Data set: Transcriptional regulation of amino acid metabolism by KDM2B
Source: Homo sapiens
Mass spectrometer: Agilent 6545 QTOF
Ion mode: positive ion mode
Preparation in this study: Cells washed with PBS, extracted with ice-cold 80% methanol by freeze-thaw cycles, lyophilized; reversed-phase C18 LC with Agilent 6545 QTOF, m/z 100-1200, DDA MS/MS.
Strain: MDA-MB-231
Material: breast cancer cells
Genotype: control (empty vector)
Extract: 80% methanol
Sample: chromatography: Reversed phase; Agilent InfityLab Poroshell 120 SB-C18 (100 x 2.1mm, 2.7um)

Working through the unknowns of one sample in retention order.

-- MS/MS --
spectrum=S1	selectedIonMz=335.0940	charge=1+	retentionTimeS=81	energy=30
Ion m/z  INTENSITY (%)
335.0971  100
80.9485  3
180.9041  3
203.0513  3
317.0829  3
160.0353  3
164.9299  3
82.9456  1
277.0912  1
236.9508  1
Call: Likely formula C11H20O10 ([M+Na]+, ion C11H20NaO10+).

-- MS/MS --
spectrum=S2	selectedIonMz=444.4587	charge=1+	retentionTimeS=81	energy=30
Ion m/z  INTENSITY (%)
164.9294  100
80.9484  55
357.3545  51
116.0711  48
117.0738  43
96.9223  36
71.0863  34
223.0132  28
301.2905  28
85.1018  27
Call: Fragments with one fitting formula: 116.0711 C5H10NO2+, 85.1018 C6H13+, 71.0863 C5H11+. No confident formula. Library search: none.

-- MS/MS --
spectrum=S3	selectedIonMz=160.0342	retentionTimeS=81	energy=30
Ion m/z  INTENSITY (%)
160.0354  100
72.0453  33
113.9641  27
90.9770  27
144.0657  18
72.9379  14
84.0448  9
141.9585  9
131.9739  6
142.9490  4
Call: No confident formula. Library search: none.

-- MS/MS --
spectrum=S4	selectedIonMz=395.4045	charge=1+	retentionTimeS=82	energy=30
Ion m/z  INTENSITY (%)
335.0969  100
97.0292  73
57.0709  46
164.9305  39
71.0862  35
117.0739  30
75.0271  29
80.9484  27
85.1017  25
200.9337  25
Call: Fragments with one fitting formula: 97.0292 C5H5O2+, 85.1017 C6H13+, 71.0862 C5H11+. No confident formula. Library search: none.

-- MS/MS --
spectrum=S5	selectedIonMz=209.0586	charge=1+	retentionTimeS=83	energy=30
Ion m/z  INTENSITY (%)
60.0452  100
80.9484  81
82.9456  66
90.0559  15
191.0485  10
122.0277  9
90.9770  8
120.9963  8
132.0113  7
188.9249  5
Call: [M+H]+ of C6H12N2O4S; a weak lead is Ser-Cys, NC(CO)C(=O)NC(CS)C(=O)O or something close to it. Some main peaks are unassigned, so the spectrum may be mixed.

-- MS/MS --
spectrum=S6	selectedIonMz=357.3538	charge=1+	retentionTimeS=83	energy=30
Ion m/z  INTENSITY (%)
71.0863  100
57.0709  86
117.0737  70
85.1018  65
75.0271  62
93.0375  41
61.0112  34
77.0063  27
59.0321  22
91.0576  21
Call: Fragments with one fitting formula: 85.1018 C6H13+, 71.0863 C5H11+. No confident formula. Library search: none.

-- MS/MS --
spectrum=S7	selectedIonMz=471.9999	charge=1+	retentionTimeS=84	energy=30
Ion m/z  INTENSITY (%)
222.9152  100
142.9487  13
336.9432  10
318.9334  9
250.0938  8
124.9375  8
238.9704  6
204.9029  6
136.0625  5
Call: Likely inorganic or metal-containing ion.

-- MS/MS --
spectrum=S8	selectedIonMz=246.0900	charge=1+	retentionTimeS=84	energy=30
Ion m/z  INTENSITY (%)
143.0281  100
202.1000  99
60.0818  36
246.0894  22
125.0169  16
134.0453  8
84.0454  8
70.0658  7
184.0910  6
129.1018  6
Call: Likely formula C9H16N3O3S ([M]+, ion C9H16N3O3S+).
Peak assignments: 60.0818: C3H10N+ | 70.0658: C4H8N+ | 84.0454: C4H6NO+ | 125.0169: C5H5N2S+ | 129.1018: C6H13N2O+ | 143.0281: C5H7N2OS+ | 184.0910: C8H14N3S+ loss of CH2O3 | 246.0894: precursor
Chance of each structure: C[N+](C)(C)C(C(=O)[O-])C(O)c1c[nH]c(=S)[nH]1 as [M]+ (0.18) | C[N+](C)(C)C(Cc1cnc(SO)[nH]1)C(=O)O as [M]+ (0.06) | something else (0.76)

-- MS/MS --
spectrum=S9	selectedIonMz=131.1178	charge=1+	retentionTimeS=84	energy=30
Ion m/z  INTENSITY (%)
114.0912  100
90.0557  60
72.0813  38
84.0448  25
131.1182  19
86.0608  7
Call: Tentative composition C6H15N2O+. The call may need more than this one scan.
Peak assignments: 72.0813: C4H10N+ loss of C2H5NO | 86.0608: C4H8NO+ loss of C2H7N | 114.0912: C6H12NO+ loss of NH3 | 131.1182: precursor
Chance of each structure for C6H14N2O [M+H]+: N-acetylputrescine, CC(=O)NCCCCN (0.44) | something else (0.56)

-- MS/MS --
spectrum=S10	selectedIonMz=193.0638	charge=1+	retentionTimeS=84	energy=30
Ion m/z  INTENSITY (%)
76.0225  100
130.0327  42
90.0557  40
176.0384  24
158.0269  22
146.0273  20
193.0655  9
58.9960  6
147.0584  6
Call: [M+H]+ of C6H12N2O3S; a weak lead is Cysteinyl-Alanine, CC(NC(=O)C(N)CS)C(=O)O or something close to it. Class: Carboxylic acids and derivatives.
Peak assignments: 58.9960: C2H3S+ | 76.0225: C2H6NS+ | 90.0557: C3H8NO2+ | 130.0327: C5H8NOS+ loss of CH5NO2 | 146.0273: C5H8NO2S+ loss of CH5NO | 147.0584: C5H11N2OS+ loss of CH2O2 | 158.0269: C6H8NO2S+ loss of H2O + NH3 | 176.0384: C6H10NO3S+ loss of NH3 | 193.0655: precursor
Chance of each structure for C6H12N2O3S [M+H]+: Cysteinyl-Alanine, CC(NC(=O)C(N)CS)C(=O)O (0.53) | something else (0.47)

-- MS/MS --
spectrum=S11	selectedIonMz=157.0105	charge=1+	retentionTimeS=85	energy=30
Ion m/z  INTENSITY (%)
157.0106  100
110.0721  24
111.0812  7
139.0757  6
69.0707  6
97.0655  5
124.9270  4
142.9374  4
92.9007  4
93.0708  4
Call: No confident formula. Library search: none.

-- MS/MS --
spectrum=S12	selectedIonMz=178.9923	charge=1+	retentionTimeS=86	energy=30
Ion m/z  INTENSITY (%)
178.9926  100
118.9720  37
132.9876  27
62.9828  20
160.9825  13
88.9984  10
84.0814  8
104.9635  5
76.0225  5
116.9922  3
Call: Precursor loses H2O to 160.9825, CH2O2 to 132.9876, C2H4O2 to 118.9720. No confident formula. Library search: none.

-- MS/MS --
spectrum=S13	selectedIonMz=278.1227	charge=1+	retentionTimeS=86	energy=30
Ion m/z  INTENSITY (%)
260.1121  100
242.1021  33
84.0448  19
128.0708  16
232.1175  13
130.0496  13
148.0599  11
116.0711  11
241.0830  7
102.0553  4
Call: Tentative composition C11H20NO7+. The call may need more than this one scan.

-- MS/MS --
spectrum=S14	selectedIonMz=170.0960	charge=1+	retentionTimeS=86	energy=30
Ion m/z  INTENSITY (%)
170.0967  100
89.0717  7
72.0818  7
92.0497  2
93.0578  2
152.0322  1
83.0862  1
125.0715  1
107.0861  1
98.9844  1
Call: Ion formula C12H12N+; adduct and structure open.

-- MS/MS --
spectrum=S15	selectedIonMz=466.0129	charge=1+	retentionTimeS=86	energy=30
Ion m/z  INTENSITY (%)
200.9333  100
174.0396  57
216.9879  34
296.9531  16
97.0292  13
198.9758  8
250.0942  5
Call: Ion formula C10H15N5NaO11P2+; adduct and structure open. Class: Purine nucleotides.
Peak assignments: 97.0292: C5H5O2+ | 198.9758: C2H4N2O7P+ | 216.9879: C5H7NaO6P+ | 250.0942: C10H12N5O3+
